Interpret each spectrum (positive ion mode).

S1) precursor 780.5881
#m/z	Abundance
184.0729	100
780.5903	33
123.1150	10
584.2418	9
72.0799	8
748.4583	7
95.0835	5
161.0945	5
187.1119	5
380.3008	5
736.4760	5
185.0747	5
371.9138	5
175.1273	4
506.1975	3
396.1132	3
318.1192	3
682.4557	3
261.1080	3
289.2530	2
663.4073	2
Best ion formula, uncertain: C45H83NO7P+. Likely class: Glycerophospholipids. (p = 0.75). Elutes at 8.3 min.
Peak assignments: 780.5903 C45H83NO7P+ (precursor); 187.1119 C13H15O+; 184.0729 C5H15NO4P+; 72.0799 C4H10N+

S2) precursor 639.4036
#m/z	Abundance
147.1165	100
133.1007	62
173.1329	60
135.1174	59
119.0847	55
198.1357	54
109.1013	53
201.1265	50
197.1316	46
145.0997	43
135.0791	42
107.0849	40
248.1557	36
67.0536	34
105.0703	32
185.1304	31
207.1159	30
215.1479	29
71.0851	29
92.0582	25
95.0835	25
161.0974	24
Fragments with one fitting formula: 173.1329 C13H17+, 147.1165 C11H15+, 135.1174 C10H15+, 133.1007 C10H13+, 119.0847 C9H11+, 109.1013 C8H13+, 107.0849 C8H11+, 105.0703 C8H9+, 71.0851 C5H11+, 67.0536 C5H7+. No confident formula. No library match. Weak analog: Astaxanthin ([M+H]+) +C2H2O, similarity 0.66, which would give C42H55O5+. Elutes at 8.4 min.

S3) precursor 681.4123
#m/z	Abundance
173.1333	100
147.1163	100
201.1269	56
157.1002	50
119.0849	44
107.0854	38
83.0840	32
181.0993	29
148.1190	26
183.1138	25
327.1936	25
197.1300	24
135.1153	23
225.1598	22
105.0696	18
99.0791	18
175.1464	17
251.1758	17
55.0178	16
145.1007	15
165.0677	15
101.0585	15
Fragments with one fitting formula: 173.1333 C13H17+, 157.1002 C12H13+, 147.1163 C11H15+, 145.1007 C11H13+, 119.0849 C9H11+, 107.0854 C8H11+, 105.0696 C8H9+, 55.0178 C3H3O+. No confident formula. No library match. Elutes at 8.9 min.

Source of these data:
Species: Tunicata
MS platform: 6545 Q-TOF LC/MS
Study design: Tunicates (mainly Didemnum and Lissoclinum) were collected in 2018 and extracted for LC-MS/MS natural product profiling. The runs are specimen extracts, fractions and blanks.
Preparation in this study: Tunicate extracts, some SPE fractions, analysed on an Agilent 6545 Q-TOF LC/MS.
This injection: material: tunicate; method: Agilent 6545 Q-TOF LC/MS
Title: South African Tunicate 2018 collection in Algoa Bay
